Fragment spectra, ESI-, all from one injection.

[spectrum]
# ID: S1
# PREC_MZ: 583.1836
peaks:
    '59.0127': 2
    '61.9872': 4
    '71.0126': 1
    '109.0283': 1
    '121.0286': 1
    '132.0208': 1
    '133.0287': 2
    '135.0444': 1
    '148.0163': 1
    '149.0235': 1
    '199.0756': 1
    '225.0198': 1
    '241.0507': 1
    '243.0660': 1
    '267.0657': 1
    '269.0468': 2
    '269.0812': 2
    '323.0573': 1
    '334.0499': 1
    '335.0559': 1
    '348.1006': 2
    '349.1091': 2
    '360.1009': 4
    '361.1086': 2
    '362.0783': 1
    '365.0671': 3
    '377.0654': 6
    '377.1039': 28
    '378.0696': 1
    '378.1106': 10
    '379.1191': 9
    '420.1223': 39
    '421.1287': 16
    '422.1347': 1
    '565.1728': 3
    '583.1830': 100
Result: Formula candidates: C31H27N4O8- (96% of fragment height). Collision energy 27.5.

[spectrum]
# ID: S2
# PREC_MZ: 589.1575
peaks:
    '57.0334': 20
    '59.0126': 15
    '61.9871': 2
    '71.0127': 6
    '73.0284': 1
    '83.0128': 1
    '85.0283': 2
    '89.0235': 3
    '99.0442': 17
    '101.0234': 8
    '113.0235': 3
    '119.0341': 1
    '121.0285': 1
    '125.0237': 17 C6H5O3-
    '135.0447': 2
    '137.0237': 1
    '177.0184': 1
    '224.0475': 1
    '239.0353': 3
    '240.0431': 1
    '252.0430': 1
    '267.0301': 3
    '268.0382': 43 C15H8O5-•
    '269.0415': 3
    '283.0617': 100 C16H11O5-
    '284.0653': 8
    '305.0872': 2
    '325.0722': 3
    '341.1392': 1
    '394.1068': 1
    '409.1283': 2
Result: Ion formula probably C28H29O14-. Confidence 0.57. Collision energy 27.5.

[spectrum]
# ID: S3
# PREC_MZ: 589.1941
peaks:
    '59.0126': 23
    '61.9872': 10
    '71.0126': 5
    '73.0282': 2
    '83.0128': 2
    '85.0285': 4
    '88.9871': 2
    '89.0233': 2
    '101.0231': 4
    '109.0287': 2
    '113.0236': 2
    '125.0240': 4
    '135.0446': 3
    '188.0109': 2
    '209.1184': 3
    '268.0374': 2
    '271.0620': 2
    '297.0419': 3
    '309.0412': 26 C17H9O6-
    '310.0443': 3
    '323.0582': 2
    '323.0926': 7 C19H15O5-
    '337.0717': 1
    '351.0871': 9 C20H15O6-
    '352.0957': 25 C20H16O6-•
    '353.1003': 3
    '365.1032': 3
    '366.1103': 2
    '367.1192': 100 C21H19O6-
    '368.1219': 10
    '529.1732': 30 C27H29O11- (loss of C2H4O2)
    '529.3369': 3
    '530.1766': 6
    '545.2480': 1
    '547.3497': 1
    '589.1902': 8 precursor
Result: Ion formula probably C29H33O13-. Confidence 0.83. Collision energy 27.5.

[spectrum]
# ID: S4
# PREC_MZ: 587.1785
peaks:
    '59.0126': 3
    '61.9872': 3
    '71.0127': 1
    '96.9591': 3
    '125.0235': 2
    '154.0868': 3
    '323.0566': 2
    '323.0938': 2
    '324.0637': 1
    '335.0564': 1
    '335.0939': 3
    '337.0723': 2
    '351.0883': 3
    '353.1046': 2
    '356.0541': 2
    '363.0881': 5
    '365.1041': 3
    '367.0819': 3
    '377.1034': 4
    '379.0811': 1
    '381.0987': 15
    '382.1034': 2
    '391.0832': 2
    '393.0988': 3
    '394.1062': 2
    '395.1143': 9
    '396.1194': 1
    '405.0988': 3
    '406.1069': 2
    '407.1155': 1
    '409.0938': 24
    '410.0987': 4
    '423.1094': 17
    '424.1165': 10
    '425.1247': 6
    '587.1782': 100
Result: Formula candidates: C30H27N4O9- (92% of fragment height). Collision energy 27.5.

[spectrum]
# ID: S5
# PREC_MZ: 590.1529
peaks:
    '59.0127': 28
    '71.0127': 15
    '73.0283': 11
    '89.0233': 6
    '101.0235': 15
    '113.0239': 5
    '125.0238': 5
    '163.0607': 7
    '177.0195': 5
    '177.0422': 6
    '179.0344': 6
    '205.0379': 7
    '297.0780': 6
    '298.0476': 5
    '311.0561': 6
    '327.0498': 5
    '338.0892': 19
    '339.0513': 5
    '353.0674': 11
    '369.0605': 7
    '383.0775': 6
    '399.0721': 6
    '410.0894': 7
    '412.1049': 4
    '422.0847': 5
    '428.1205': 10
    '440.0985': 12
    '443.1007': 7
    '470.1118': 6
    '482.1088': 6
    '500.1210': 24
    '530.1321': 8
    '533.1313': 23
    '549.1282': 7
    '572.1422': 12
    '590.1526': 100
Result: Mass differences fit H2O to 572.1422, C2H4O2 to 530.1321, C6H12O6 to 410.0894. Low-mass fragments fit 113.0239 C5H5O3-. Collision energy 27.5.

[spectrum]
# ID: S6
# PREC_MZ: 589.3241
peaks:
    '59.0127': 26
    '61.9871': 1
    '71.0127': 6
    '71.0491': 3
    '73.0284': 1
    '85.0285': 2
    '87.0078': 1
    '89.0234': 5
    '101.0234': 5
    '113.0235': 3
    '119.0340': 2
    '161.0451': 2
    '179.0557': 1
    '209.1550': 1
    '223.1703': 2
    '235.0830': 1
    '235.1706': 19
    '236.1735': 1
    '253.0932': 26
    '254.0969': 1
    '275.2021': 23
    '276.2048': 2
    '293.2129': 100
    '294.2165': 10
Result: Formula candidates: C30H45N4O8- (98% of fragment height). Collision energy 27.5.

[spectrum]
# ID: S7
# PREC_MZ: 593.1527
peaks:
    '57.0334': 19
    '59.0127': 5
    '61.9872': 2
    '71.0126': 3
    '85.0284': 1
    '97.0285': 4
    '99.0442': 12
    '101.0234': 6
    '113.0237': 1
    '119.0496': 2
    '125.0237': 25 C6H5O3-
    '132.0207': 1
    '133.0288': 29 C8H5O2-
    '134.0372': 2
    '135.0445': 31 C8H7O2-
    '136.0476': 1
    '143.0347': 2
    '151.0028': 2
    '161.0239': 100 C9H5O3-
    '162.0271': 6
    '164.9823': 1
    '179.0346': 23 C9H7O4-
    '284.0334': 4
    '285.0409': 8 C15H9O6-
    '323.0792': 2
    '329.0886': 2
    '365.0870': 4
    '405.1200': 2
    '431.1205': 10 C18H23O12- (loss of C9H6O3)
    '449.1104': 10 C21H21O11- (loss of C6H8O4)
    '450.1120': 1
    '491.1205': 20 C23H23O12- (loss of C4H6O3)
    '492.1253': 3
    '531.1520': 16 C26H27O12- (loss of CH2O3)
    '532.1548': 2
    '593.1527': 16 precursor
Result: Ion formula probably C27H29O15-. Confidence 0.61. Collision energy 27.5.

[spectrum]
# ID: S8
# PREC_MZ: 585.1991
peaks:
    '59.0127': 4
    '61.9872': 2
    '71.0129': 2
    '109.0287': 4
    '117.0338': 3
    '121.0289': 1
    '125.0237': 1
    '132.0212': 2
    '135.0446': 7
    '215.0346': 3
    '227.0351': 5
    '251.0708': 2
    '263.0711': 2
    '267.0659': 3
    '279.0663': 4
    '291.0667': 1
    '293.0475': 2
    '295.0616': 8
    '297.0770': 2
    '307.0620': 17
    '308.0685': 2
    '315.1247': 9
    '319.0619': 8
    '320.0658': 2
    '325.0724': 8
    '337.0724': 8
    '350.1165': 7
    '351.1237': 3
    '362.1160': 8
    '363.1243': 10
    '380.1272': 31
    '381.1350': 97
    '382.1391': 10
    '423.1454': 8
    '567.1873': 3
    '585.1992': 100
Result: Formula candidates: C31H29N4O8- (100% of fragment height). Collision energy 27.5.

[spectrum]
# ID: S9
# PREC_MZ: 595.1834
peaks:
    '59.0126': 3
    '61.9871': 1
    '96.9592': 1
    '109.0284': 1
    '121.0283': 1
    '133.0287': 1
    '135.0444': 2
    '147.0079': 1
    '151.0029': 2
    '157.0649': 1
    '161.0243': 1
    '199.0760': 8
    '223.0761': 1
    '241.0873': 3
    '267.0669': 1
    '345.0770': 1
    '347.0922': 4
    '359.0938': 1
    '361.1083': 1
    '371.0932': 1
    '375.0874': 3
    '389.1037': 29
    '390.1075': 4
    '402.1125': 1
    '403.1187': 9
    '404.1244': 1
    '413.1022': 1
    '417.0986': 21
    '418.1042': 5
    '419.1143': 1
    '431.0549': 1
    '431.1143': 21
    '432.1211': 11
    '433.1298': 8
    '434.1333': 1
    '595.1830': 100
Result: Formula candidates: C32H27N4O8- (97% of fragment height). Mass differences fit C6H10O5 to 433.1298. Collision energy 27.5.

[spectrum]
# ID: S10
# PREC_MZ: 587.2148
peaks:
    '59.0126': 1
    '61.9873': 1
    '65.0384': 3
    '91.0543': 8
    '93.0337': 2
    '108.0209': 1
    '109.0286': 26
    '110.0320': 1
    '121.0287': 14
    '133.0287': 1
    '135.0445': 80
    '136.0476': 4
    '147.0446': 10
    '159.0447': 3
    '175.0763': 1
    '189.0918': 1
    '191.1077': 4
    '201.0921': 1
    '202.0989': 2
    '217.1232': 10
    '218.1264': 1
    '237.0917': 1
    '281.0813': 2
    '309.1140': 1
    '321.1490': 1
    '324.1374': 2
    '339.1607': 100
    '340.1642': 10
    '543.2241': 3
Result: Formula candidates: C31H31N4O8- (89% of fragment height). Collision energy 27.5.

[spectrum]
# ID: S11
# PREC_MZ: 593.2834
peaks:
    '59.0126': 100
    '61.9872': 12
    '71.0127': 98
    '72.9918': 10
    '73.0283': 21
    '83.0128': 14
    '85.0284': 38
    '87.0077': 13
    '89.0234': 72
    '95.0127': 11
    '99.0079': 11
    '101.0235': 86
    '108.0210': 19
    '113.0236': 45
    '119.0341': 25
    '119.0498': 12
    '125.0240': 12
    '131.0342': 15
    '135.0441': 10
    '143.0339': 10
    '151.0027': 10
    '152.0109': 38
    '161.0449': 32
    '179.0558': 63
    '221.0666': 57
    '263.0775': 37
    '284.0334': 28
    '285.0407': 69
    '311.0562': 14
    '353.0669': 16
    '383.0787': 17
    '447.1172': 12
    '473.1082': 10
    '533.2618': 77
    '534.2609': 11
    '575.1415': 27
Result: Ion formula probably C27H45O14-. The call may need more than this one scan. Collision energy 27.5.

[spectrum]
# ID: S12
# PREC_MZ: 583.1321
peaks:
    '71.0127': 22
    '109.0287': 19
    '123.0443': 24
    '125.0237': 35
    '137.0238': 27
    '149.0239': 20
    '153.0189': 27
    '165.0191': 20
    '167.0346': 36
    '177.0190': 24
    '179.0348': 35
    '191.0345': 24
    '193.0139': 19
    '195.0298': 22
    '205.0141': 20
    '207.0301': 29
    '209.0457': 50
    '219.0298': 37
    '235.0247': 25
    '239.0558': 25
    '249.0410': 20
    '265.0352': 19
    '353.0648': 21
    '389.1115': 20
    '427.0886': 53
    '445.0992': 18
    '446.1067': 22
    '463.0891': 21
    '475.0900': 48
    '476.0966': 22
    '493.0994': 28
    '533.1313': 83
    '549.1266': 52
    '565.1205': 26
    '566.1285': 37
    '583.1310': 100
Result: Formula candidates: C26H23N4O12- (100% of fragment height). Collision energy 27.5.

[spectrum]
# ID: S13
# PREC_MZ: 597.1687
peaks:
    '58.0047': 2
    '59.0125': 2
    '71.0127': 1
    '72.9920': 20
    '75.0077': 1
    '87.0078': 5
    '93.0338': 4 C6H5O-
    '99.0081': 2
    '107.0493': 6
    '119.0494': 3
    '121.0288': 1
    '123.0444': 9 C7H7O2-
    '133.0287': 3
    '135.0446': 2
    '147.0443': 2
    '149.0231': 1
    '149.0604': 9 C9H9O2-
    '150.0316': 2
    '151.0035': 1
    '151.0393': 1
    '163.0401': 2
    '165.0553': 43 C9H9O3-
    '166.0585': 2
    '179.0349': 11 C9H7O4-
    '193.0504': 11 C10H9O4-
    '195.0297': 2
    '195.0661': 1
    '209.0448': 1
    '255.0514': 100 C11H11O7-
    '256.0551': 5
    '256.0801': 1
Result: Ion formula probably C23H33O18-. Confidence 0.75. Collision energy 27.5.

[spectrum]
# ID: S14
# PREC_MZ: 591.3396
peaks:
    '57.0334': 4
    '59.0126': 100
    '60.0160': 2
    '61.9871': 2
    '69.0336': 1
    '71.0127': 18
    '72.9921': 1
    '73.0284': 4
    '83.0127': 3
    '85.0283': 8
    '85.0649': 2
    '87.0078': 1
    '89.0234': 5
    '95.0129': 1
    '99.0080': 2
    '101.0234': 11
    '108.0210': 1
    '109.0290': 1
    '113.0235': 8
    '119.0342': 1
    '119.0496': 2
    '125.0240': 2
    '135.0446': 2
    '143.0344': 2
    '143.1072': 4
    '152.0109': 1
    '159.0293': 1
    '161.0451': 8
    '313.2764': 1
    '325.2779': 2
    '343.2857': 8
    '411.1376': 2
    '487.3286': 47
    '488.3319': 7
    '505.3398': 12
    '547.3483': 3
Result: Formula candidates: C30H47N4O8- (85% of fragment height). Mass differences fit C3H2O3 to 505.3398. Collision energy 27.5.

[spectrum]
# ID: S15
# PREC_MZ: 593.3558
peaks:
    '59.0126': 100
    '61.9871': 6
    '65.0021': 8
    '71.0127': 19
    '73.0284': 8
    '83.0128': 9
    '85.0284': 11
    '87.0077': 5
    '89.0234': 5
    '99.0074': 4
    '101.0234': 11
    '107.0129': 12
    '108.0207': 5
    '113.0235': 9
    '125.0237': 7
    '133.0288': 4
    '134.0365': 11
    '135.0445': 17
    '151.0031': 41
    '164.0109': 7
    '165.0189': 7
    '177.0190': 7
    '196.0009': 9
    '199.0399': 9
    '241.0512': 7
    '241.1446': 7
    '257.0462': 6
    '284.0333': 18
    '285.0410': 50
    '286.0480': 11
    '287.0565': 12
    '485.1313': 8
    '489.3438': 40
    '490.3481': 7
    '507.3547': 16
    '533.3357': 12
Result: Formula candidates: C30H49N4O8- (100% of fragment height). Mass differences fit C2H4O2 to 533.3357, C3H2O3 to 507.3547. Low-mass fragments fit 108.0207 C4H2N3O-. Collision energy 27.5.

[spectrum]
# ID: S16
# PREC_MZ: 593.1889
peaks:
    '59.0126': 5
    '61.9872': 6
    '71.0127': 15
    '72.9920': 10
    '91.0542': 4
    '93.0337': 3
    '101.0237': 3
    '109.0286': 20
    '115.0029': 4 C4H3O4-
    '121.0287': 9 C7H5O2-
    '125.0236': 7 C6H5O3-
    '135.0444': 65 C8H7O2-
    '137.0237': 4
    '147.0445': 5 C9H7O2-
    '148.0527': 3
    '151.0030': 2
    '161.0238': 4
    '167.0706': 3
    '179.0343': 5 C9H7O4-
    '193.0867': 10 C11H13O3-
    '270.0904': 3
    '283.0617': 6 C16H11O5-
    '284.0334': 2
    '285.0408': 4
    '293.0464': 8 C17H9O5-
    '311.0565': 11 C17H11O6-
    '315.1245': 100 C18H19O5-
    '316.1277': 9
    '327.0522': 3
    '413.0876': 4
    '429.0844': 3
    '431.0988': 15 C21H19O10- (loss of C7H14O4)
    '477.1779': 26 C24H29O10- (loss of C4H4O4)
    '478.1799': 4
    '575.1780': 5 C28H31O13- (loss of H2O)
    '593.1853': 17 precursor
Result: Ion formula probably C28H33O14-. Confidence 0.59. Collision energy 27.5.

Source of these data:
Study organism: Ormosia hosiei
Instrument: Q Exactive
Data set: Reference metabolome of Ormosia hosiei, several tissues, redundant spectra removed
